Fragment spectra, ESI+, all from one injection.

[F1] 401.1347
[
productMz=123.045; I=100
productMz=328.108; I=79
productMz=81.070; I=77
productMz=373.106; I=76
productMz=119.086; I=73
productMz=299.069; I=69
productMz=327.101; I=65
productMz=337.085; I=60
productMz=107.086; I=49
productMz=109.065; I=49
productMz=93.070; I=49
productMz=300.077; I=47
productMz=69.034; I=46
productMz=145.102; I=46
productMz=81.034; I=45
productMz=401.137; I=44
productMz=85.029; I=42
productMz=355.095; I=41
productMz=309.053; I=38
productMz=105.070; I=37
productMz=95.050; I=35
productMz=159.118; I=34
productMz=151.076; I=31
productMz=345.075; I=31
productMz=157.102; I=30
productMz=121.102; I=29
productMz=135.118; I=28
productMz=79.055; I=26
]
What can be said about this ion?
Fragments with one fitting formula: 95.050 C6H7O+, 93.070 C7H9+, 85.029 C4H5O2+, 81.070 C6H9+, 81.034 C5H5O+, 79.055 C6H7+, 69.034 C4H5O+. No formula scored well. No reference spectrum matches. Elutes at 5.0 min.

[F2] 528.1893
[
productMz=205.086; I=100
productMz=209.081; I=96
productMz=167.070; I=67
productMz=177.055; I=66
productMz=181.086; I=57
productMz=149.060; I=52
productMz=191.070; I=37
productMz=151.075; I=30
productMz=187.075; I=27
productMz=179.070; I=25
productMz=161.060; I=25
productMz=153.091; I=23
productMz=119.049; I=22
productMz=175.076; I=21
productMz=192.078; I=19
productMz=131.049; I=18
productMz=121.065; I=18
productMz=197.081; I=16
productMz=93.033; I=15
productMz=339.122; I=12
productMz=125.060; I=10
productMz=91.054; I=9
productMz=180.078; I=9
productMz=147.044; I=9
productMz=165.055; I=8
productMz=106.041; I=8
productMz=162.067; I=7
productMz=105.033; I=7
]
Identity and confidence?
Ion formula probably C24H34NO10S+. Elutes at 5.0 min.
Fragment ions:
  m/z 91.054 C7H7+
  m/z 93.033 C6H5O+
  m/z 105.033 C7H5O+
  m/z 119.049 C8H7O+
  m/z 121.065 C8H9O+
  m/z 125.060 C7H9O2+
  m/z 131.049 C9H7O+
  m/z 147.044 C9H7O2+
  m/z 149.060 C9H9O2+
  m/z 151.075 C9H11O2+
  m/z 153.091 C9H13O2+
  m/z 161.060 C10H9O2+
  m/z 165.055 C9H9O3+
  m/z 167.070 C9H11O3+
  m/z 175.076 C11H11O2+
  m/z 177.055 C10H9O3+
  m/z 179.070 C10H11O3+
  m/z 181.086 C10H13O3+
  m/z 187.075 C12H11O2+
  m/z 191.070 C11H11O3+
  m/z 192.078 C11H12O3+•
  m/z 197.081 C10H13O4+
  m/z 205.086 C12H13O3+
  m/z 209.081 C11H13O4+

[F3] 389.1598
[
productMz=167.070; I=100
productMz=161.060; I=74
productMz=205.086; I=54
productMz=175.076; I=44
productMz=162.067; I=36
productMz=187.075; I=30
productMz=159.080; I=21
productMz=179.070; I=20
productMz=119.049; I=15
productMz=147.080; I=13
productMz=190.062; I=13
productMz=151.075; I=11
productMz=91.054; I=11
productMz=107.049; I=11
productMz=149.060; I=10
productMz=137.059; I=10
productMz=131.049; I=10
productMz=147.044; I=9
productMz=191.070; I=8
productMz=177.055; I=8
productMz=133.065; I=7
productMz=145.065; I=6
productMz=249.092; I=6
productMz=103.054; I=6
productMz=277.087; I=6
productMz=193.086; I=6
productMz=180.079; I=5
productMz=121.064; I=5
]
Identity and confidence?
Tentatively COc1cc(C=CCO)ccc1OC(CO)C(O)c1cc(OC)c(O)c(OC)c1 or a related isomer (C21H26O8, [M+H-H2O]+). Elutes at 5.0 min.
Fragment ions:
  m/z 91.054 C7H7+
  m/z 103.054 C8H7+
  m/z 107.049 C7H7O+
  m/z 119.049 C8H7O+
  m/z 121.064 C8H9O+
  m/z 131.049 C9H7O+
  m/z 133.065 C9H9O+
  m/z 137.059 C8H9O2+
  m/z 145.065 C10H9O+
  m/z 147.044 C9H7O2+
  m/z 147.080 C10H11O+
  m/z 149.060 C9H9O2+
  m/z 151.075 C9H11O2+
  m/z 159.080 C11H11O+
  m/z 161.060 C10H9O2+
  m/z 162.067 C10H10O2+•
  m/z 167.070 C9H11O3+
  m/z 175.076 C11H11O2+
  m/z 177.055 C10H9O3+
  m/z 179.070 C10H11O3+
  m/z 187.075 C12H11O2+
  m/z 190.062 C11H10O3+•
  m/z 191.070 C11H11O3+
  m/z 193.086 C11H13O3+
  m/z 205.086 C12H13O3+
Possible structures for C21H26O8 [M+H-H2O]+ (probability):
  0.41 COc1cc(C=CCO)ccc1OC(CO)C(O)c1cc(OC)c(O)c(OC)c1
  0.04 COc1cc(C(O)C(CO)Oc2c(OC)cc(C=CCO)cc2OC)ccc1O
  0.55 something else

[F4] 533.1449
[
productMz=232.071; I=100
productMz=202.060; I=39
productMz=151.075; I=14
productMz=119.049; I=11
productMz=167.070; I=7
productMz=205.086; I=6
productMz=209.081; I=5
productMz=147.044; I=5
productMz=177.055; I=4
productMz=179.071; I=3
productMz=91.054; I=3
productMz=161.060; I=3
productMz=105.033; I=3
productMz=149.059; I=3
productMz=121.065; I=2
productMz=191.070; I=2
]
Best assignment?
Ion formula probably C24H30NaO10S+. Elutes at 5.0 min.
Fragment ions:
  m/z 119.049 C8H7O+
  m/z 147.044 C9H7O2+
  m/z 151.075 C9H11O2+
  m/z 167.070 C9H11O3+
  m/z 202.060 C10H11NaO3+•
  m/z 205.086 C12H13O3+
  m/z 209.081 C11H13O4+
  m/z 232.071 C11H13NaO4+•

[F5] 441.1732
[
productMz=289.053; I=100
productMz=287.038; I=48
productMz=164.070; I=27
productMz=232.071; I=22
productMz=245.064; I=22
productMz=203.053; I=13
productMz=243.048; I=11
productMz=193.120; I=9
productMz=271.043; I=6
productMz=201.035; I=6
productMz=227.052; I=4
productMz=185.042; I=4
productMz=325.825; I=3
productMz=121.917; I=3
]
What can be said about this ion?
Ion C19H30NaO10+, likely [M+Na]+ of C19H30O10; structure open. A better scan would help confirm this. Elutes at 5.0 min.
Fragment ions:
  m/z 193.120 C10H18NaO2+
  m/z 203.053 C6H12NaO6+
  m/z 227.052 C8H12NaO6+
  m/z 232.071 C11H13NaO4+•
  m/z 243.048 C8H12NaO7+
  m/z 245.064 C8H14NaO7+
  m/z 287.038 C9H12NaO9+
  m/z 289.053 C9H14NaO9+

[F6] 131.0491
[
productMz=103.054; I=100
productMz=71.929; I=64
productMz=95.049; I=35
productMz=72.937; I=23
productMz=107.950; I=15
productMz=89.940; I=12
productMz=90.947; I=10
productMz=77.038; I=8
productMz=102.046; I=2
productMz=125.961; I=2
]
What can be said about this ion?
Composition C9H7O+; not identified further. Elutes at 5.0 min.

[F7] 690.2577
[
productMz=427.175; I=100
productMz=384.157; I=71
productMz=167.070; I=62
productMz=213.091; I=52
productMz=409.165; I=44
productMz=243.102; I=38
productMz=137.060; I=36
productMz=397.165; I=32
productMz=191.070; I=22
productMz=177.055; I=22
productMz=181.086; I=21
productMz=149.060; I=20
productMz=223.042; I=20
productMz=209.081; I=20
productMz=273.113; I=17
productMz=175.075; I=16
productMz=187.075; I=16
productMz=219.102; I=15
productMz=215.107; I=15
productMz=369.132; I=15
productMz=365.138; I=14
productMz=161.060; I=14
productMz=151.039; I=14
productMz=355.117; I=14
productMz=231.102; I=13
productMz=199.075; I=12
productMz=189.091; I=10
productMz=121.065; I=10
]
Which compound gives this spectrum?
Fragments with one fitting formula: 167.070 C9H11O3+, 137.060 C8H9O2+, 121.065 C8H9O+. Tentative formulas, best first: C36H41N3O9P+ (score 0.14, explains 100%). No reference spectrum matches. Elutes at 5.0 min.

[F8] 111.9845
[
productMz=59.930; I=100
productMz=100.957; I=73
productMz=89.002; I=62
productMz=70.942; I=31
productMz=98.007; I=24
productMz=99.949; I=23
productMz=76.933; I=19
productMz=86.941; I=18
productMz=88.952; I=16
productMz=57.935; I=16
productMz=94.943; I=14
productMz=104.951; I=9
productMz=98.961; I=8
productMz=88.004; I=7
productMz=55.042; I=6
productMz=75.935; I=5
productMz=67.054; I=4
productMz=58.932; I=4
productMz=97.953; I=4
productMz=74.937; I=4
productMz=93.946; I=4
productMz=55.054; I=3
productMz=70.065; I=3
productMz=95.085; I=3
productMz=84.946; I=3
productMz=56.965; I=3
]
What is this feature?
Likely inorganic or metal-containing ion. Elutes at 5.0 min.

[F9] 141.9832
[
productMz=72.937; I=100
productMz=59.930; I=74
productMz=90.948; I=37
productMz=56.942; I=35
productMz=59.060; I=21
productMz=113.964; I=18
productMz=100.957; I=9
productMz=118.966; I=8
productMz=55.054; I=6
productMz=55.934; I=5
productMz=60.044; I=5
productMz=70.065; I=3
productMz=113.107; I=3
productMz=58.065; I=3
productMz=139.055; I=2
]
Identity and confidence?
Likely inorganic or metal-containing ion. Elutes at 5.0 min.

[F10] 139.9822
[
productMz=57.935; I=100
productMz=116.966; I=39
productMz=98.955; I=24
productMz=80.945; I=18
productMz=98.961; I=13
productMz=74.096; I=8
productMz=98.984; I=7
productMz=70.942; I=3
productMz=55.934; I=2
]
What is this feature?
Likely inorganic or metal-containing ion. Elutes at 5.1 min.

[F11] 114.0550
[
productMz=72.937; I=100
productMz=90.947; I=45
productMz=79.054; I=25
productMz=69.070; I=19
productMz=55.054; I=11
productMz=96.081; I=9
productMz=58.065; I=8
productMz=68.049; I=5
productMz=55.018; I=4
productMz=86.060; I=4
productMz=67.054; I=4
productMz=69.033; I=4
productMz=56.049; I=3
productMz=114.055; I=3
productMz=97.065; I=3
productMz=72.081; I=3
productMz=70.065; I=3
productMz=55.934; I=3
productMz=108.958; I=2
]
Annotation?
Ion formula probably C5H8NO2+. Much of the strong signal is not assigned to this ion. Elutes at 5.1 min.

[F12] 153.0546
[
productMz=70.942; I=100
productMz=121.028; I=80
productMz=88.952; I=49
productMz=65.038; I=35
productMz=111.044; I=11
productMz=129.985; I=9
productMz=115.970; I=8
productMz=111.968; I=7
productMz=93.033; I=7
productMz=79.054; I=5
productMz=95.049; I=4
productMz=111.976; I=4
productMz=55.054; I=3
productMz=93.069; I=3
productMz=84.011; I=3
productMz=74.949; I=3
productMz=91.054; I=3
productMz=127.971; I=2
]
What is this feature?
Composition C8H9O3+; not identified further. Much of the strong signal is not assigned to this ion. Elutes at 5.1 min.

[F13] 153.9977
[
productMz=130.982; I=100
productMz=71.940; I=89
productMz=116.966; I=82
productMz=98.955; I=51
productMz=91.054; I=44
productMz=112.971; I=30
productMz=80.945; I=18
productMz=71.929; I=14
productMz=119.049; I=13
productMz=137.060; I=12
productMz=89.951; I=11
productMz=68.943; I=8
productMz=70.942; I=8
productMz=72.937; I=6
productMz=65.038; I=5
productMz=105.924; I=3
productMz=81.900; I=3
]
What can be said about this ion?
Likely inorganic or metal-containing ion. Elutes at 5.1 min.

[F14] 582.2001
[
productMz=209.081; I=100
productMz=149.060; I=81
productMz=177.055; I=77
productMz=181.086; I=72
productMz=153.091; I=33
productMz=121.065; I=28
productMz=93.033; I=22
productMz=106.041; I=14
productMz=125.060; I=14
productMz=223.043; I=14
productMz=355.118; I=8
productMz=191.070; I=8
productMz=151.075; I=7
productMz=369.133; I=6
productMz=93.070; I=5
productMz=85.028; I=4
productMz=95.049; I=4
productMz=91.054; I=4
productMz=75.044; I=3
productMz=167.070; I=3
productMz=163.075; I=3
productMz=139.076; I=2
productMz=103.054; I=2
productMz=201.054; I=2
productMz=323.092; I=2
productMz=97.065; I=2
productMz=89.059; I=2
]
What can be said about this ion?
Fragments with one fitting formula: 153.091 C9H13O2+, 151.075 C9H11O2+, 125.060 C7H9O2+, 121.065 C8H9O+, 93.070 C7H9+, 93.033 C6H5O+. Tentative formulas, best first: C27H36NO11S+ (score 0.19, explains 100%). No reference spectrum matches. Elutes at 5.1 min.

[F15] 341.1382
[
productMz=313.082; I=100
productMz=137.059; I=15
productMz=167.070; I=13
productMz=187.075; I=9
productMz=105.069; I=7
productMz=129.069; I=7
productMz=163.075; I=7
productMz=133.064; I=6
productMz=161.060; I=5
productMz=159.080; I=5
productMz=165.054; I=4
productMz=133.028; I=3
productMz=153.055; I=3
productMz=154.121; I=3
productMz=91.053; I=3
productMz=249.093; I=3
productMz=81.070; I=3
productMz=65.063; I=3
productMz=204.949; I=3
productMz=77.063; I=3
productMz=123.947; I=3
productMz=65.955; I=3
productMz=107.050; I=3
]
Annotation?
Composition C20H21O5+; not identified further. Much of the strong signal is not assigned to this ion. Elutes at 5.1 min.

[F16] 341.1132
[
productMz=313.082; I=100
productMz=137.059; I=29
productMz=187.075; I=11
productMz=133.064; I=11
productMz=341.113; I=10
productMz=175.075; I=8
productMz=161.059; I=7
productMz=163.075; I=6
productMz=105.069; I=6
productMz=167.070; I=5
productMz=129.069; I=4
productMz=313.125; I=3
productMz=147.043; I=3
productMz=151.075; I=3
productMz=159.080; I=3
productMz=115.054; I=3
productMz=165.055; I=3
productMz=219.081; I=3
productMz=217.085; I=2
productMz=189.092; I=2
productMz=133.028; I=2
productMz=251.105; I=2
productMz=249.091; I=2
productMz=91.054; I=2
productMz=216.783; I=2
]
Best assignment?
Ion C18H17N2O5+, likely [M+H]+ of C18H16N2O5; structure open. Elutes at 5.1 min.
Fragment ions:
  m/z 105.069 C8H9+
  m/z 129.069 C10H9+
  m/z 133.064 C9H9O+
  m/z 137.059 C8H9O2+
  m/z 161.059 C10H9O2+
  m/z 163.075 C10H11O2+
  m/z 167.070 C9H11O3+
  m/z 175.075 C11H11O2+
  m/z 187.075 C12H11O2+
  m/z 313.082 C16H13N2O5+ (C2H4 lost)
  m/z 341.113 C18H17N2O5+ (precursor)

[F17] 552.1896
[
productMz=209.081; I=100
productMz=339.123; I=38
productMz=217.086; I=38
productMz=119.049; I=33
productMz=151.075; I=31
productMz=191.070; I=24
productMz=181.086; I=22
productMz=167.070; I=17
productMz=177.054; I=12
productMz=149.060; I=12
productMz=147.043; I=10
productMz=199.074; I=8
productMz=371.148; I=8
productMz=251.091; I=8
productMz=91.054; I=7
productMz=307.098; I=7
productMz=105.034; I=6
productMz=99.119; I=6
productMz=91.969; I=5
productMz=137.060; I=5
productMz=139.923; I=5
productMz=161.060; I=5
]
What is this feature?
Fragments with one fitting formula: 151.075 C9H11O2+, 137.060 C8H9O2+, 91.054 C7H7+. No formula scored well. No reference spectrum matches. Elutes at 5.1 min.

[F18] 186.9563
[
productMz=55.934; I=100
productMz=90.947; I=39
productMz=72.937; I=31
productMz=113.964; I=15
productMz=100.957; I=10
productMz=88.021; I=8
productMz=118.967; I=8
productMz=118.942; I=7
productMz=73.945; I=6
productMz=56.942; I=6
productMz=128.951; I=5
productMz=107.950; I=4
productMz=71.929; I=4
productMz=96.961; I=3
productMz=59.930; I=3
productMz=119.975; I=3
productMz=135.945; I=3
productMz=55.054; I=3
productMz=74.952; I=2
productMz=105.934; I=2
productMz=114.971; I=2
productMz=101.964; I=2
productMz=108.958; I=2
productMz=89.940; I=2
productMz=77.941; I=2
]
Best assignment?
Likely inorganic or metal-containing ion. Elutes at 5.1 min.

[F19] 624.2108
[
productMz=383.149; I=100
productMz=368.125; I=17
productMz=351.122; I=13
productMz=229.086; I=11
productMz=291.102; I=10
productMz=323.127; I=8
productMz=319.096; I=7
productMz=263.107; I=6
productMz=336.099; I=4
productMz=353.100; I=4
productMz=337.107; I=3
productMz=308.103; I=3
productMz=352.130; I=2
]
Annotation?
Tentative formulas, best first: C31H35N3O9P+ (score 0.12, explains 100%). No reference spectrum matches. Elutes at 5.2 min.

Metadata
Organism: Piper
Acquired on: Orbitrap ID-X
Preparation in this study: Leaf tissue extracted with ethanol/water (75:25); LC-HRMS on Orbitrap ID-X, dd-MS2 acquisition, 1 uL injection.
Run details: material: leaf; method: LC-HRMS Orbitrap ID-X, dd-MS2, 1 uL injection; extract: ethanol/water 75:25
Data set: Piper Plants LC-HRMS Screening
